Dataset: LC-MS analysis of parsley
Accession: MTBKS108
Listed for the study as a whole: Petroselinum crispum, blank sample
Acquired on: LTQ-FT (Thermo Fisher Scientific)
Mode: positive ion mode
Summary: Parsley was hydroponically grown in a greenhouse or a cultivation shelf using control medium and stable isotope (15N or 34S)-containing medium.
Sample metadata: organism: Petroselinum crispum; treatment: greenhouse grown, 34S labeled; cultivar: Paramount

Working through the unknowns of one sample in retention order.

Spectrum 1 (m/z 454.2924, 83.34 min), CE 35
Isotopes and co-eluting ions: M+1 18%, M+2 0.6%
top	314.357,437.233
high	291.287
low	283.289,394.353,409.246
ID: Best ion formula, uncertain: C21H45NO7P+. A better scan would help confirm this. Much of the strong signal is not assigned to this ion.

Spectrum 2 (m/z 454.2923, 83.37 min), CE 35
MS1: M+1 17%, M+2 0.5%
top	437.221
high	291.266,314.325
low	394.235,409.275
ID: Best ion formula, uncertain: C21H45NO7P+. A better scan would help confirm this.

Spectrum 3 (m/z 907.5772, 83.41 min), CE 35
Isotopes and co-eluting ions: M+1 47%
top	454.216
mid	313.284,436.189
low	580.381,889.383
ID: Best ion formula, uncertain: C42H89N2O14P2+. This ion alone may not settle the call.
